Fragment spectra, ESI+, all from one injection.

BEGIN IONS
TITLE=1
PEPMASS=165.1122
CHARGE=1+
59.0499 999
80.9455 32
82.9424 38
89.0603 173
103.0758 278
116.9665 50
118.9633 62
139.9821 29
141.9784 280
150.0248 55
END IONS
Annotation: Likely formula C7H16O4 ([M+H]+, ion C7H17O4+). The call may need more than this one scan. It comes off at 1.5 min.
Ranked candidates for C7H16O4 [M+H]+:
Triethylene glycol monomethyl ether, COCCOCCOCCO 0.30
not listed 0.70
Peaks:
103.0758: C5H11O2+ loss of C2H6O2
89.0603: C4H9O2+ loss of C3H8O2
59.0499: C3H7O+

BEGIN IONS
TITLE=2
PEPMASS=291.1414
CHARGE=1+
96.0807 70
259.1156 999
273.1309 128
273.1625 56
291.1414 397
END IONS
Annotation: Tentative composition C11H24NaO7+. Another ion of the same compound would help confirm this. It comes off at 2.0 min.
Peaks:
291.1414: C11H24NaO7+ (precursor)
273.1309: C11H22NaO6+ loss of H2O
259.1156: C10H20NaO6+ loss of CH4O

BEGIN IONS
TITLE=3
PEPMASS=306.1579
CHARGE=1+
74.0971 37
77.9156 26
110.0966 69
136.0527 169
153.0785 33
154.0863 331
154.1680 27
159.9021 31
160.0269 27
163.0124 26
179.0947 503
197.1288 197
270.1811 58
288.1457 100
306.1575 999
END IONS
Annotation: Ranked ion formulas (unconfirmed): C12H25N3O4P+ (score 0.40, explains 71%); C13H25ClN3O3+ (score 0.15, explains 71%). Neutral losses: HCl to 270.1811. Low-mass fragments fit 154.0863 C8H12NO2+, 110.0966 C7H12N+, 74.0971 C4H12N+. It comes off at 1.0 min.

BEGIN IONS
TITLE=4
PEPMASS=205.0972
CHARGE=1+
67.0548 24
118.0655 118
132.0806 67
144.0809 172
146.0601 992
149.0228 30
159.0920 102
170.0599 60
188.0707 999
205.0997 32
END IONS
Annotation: Likely Tryptophan, NC(Cc1c[nH]c2ccccc12)C(=O)O (C11H12N2O2, [M+H]+). It comes off at 1.7 min.
Ranked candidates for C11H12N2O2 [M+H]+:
Tryptophan, NC(Cc1c[nH]c2ccccc12)C(=O)O 0.83
not listed 0.17
Peaks:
205.0997: C11H13N2O2+ (precursor)
188.0707: C11H10NO2+ loss of NH3
170.0599: C11H8NO+ loss of H2O + NH3
159.0920: C10H11N2+ tryptophan immonium
146.0601: C9H8NO+ loss of C2H5NO
144.0809: C10H10N+ loss of CH3NO2
132.0806: C9H10N+ (*Cc1c[nH]c2ccccc12)
118.0655: C8H8N+ (*c1c[nH]c2ccccc12)

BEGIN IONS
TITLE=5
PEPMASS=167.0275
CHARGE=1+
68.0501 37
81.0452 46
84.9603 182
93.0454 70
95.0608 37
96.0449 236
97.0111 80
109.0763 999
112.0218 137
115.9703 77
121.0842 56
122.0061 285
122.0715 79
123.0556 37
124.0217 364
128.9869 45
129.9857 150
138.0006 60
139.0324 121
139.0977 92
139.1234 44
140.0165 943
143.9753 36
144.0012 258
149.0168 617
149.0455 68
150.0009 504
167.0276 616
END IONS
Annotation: Tentative composition C7H7N2OS+. It comes off at 1.0 min.
Ranked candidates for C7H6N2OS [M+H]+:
2-amino-1,3-benzothiazol-4-ol, Nc1nc2c(O)cccc2s1 0.12
not listed 0.88
Peaks:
167.0276: C7H7N2OS+ (precursor)
150.0009: C7H4NOS+ loss of NH3
149.0168: C7H5N2S+ loss of H2O
140.0165: C6H6NOS+ loss of HCN
139.0324: C6H7N2S+ loss of CO
138.0006: C6H4NOS+ loss of CH3N
124.0217: C6H6NS+ loss of HNCO
122.0061: C6H4NS+ loss of CH3NO
112.0218: C5H6NS+ loss of C2HNO
97.0111: C5H5S+ loss of C2H2N2O
96.0449: C5H6NO+ loss of C2HNS
93.0454: C5H5N2+ loss of C2H2OS
81.0452: C4H5N2+ loss of C3H2OS

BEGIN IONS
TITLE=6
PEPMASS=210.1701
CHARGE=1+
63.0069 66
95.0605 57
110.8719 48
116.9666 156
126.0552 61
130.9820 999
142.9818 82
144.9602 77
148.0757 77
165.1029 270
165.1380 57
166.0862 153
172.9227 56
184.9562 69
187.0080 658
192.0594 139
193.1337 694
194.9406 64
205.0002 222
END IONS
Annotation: Low-mass fragments fit 95.0605 C5H7N2+. It comes off at 1.5 min.

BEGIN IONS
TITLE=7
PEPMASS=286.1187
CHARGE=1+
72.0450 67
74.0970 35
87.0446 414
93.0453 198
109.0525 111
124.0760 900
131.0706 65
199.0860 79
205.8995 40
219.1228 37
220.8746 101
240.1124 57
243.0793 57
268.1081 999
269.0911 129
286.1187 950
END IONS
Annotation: Likely formula C15H15N3O3 ([M+H]+, ion C15H16N3O3+). It comes off at 1.9 min.
Peaks:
286.1187: C15H16N3O3+ (precursor)
268.1081: C15H14N3O2+ loss of H2O
131.0706: C6H11O3+
124.0760: C7H10NO+
109.0525: C6H7NO+•
93.0453: C5H5N2+
87.0446: C4H7O2+
72.0450: C3H6NO+

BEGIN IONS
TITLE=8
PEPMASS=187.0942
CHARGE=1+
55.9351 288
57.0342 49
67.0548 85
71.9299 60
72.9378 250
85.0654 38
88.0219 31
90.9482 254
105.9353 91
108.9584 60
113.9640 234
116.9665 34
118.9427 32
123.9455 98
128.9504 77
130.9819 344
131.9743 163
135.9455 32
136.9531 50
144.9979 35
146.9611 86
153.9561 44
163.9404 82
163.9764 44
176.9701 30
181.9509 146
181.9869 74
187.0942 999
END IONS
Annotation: Not annotated. It comes off at 1.5 min.

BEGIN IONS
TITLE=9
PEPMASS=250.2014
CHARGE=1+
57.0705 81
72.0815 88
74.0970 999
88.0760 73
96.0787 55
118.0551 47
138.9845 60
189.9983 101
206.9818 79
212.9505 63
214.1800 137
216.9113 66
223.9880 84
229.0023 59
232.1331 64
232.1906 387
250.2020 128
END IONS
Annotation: Tentative composition C12H28NO4+. It comes off at 1.6 min.
Peaks:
250.2020: C12H28NO4+ (precursor)
232.1906: C12H26NO3+ loss of H2O
214.1800: C12H24NO2+ loss of 2 H2O
88.0760: C4H10NO+
74.0970: C4H12N+
72.0815: C4H10N+
57.0705: C4H9+

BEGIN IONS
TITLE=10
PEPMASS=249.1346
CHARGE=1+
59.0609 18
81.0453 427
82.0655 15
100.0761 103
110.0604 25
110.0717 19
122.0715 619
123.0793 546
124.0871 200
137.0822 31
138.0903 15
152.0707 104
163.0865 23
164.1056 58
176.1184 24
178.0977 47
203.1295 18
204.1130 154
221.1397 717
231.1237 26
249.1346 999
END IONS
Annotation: Likely formula C12H16N4O2 ([M+H]+, ion C12H17N4O2+). It comes off at 1.0 min.
Ranked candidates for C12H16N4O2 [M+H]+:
CC(=CC=CO)N(C=O)Cc1cnc(C)nc1N (in silico) 0.13
not listed 0.87
Peaks:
249.1346: C12H17N4O2+ (precursor)
204.1130: C11H14N3O+ loss of CH3NO
178.0977: C9H12N3O+ loss of C3H5NO
152.0707: C8H10NO2+ loss of C4H7N3
137.0822: C6H9N4+
124.0871: C6H10N3+
123.0793: C6H9N3+•
122.0715: C6H8N3+
100.0761: C5H10NO+
81.0453: C4H5N2+

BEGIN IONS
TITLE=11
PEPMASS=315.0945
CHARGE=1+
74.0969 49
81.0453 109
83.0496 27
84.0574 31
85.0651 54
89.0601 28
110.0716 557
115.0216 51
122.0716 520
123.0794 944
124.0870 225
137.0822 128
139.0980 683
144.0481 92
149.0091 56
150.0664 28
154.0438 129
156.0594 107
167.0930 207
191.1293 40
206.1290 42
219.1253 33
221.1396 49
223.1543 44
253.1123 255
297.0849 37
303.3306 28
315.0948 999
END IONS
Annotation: Ranked ion formulas (unconfirmed): C12H19N4O2S2+ (score 0.69, explains 95%). If right, neutral C12H18N4O2S2, [M+H]+. Under C12H19N4O2S2+: assigned ions: 253.1123 C11H17N4OS+, 206.1290 C11H16N3O+, 191.1293 C10H15N4+, 167.0930 C7H11N4O+, 156.0594 C6H10N3S+, 154.0438 C6H8N3S+, 144.0481 C6H10NOS+, 139.0980 C6H11N4+, 137.0822 C6H9N4+, 124.0870 C6H10N3+, 122.0716 C6H8N3+, 115.0216 C5H7OS+, 110.0716 C5H8N3+, 85.0651 C5H9O+, 81.0453 C4H5N2+, 74.0969 C4H12N+. It comes off at 1.6 min.

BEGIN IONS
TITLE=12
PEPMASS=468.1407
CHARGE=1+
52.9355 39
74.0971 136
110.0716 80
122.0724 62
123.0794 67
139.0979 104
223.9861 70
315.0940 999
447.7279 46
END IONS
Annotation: Low-mass fragments fit 139.0979 C6H11N4+, 110.0716 C5H8N3+, 74.0971 C4H12N+. It comes off at 1.5 min.

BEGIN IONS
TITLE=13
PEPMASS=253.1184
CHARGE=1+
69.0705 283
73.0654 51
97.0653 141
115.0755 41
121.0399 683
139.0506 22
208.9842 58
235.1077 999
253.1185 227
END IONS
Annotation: Likely formula C12H16N2O4 ([M+H]+, ion C12H17N2O4+). This scan alone may not settle the call. It comes off at 1.7 min.
Peaks:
253.1185: C12H17N2O4+ (precursor)
235.1077: C12H15N2O3+ loss of H2O
121.0399: C6H5N2O+
115.0755: C6H11O2+
97.0653: C6H9O+
73.0654: C4H9O+
69.0705: C5H9+

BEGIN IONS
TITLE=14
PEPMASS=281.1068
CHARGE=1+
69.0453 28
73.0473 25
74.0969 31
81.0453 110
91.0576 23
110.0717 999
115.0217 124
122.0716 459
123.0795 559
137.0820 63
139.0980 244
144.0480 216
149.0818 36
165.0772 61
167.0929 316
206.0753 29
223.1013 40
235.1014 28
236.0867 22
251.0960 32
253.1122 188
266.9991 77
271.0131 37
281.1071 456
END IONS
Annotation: Tentatively Cc1ncc(Cn2c(C)c(CCO)sc2=O)c(N)n1 (C12H16N4O2S, [M+H]+). This scan alone may not settle the call. It comes off at 1.6 min.
Ranked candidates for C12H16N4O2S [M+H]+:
Cc1ncc(Cn2c(C)c(CCO)sc2=O)c(N)n1 0.59
not listed 0.41
Peaks:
281.1071: C12H17N4O2S+ (precursor)
253.1122: C11H17N4OS+ loss of CO
223.1013: C10H15N4S+ loss of C2H2O2
167.0929: C7H11N4O+
165.0772: C7H9N4O+
144.0480: C6H10NOS+
139.0980: C6H11N4+
137.0820: C6H9N4+
123.0795: C6H9N3+•
122.0716: C6H8N3+
115.0217: C5H7OS+
110.0717: C5H8N3+
81.0453: C4H5N2+

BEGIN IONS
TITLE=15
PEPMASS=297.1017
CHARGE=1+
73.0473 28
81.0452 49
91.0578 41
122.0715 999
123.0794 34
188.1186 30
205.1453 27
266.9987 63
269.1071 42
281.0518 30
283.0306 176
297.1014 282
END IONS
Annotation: Tentative composition C12H17N4O3S+. It comes off at 1.0 min.
Peaks:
297.1014: C12H17N4O3S+ (precursor)
269.1071: C11H17N4O2S+ loss of CO
122.0715: C6H8N3+
91.0578: C4H11S+
81.0452: C4H5N2+

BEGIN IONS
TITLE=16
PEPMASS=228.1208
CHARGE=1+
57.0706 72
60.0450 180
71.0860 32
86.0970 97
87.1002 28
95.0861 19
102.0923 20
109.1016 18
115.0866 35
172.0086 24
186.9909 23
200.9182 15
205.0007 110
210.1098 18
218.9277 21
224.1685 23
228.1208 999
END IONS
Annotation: Likely Dexpanthenol, CC(C)(CO)C(O)C(=O)NCCCO (C9H19NO4, [M+Na]+). Another ion of the same compound would help confirm this. It comes off at 1.4 min.
Peaks:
228.1208: C9H19NNaO4+ (precursor)
109.1016: C8H13+
102.0923: C5H12NO+
95.0861: C7H11+
86.0970: C5H12N+
71.0860: C5H11+
60.0450: C2H6NO+
57.0706: C4H9+

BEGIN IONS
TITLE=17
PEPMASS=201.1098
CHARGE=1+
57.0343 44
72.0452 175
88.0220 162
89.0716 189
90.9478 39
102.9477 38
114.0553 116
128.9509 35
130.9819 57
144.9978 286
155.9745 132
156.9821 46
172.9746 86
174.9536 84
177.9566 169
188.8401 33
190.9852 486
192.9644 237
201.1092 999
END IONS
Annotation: Unassigned. It comes off at 1.8 min.

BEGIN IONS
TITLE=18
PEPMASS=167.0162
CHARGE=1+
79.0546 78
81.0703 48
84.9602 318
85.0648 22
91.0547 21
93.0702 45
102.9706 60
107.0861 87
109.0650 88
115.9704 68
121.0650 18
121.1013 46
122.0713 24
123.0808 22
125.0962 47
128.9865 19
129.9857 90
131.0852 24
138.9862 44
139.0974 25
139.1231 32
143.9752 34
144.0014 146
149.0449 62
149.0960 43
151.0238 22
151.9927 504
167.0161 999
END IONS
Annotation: Low-mass fragments fit 79.0546 C6H7+. It comes off at 1.9 min.

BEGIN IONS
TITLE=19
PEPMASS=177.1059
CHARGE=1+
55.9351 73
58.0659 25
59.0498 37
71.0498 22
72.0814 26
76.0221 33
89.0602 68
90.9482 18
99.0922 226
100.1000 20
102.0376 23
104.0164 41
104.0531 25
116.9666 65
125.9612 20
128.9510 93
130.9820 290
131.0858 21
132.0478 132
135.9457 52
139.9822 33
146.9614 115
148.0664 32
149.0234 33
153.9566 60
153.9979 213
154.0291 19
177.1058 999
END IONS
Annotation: Neutral losses: C2H7N to 132.0478. Low-mass fragments fit 99.0922 C5H11N2+, 72.0814 C4H10N+, 71.0498 C4H7O+, 59.0498 C3H7O+. It comes off at 1.7 min.

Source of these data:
Acquired on: Q Exactive HF
Preparation in this study: Culture supernatant extracted by solid phase extraction (PPL); untargeted LC-MS/MS on Q Exactive HF.
Run type: medium control
Extract: solid phase extraction (PPL)
Data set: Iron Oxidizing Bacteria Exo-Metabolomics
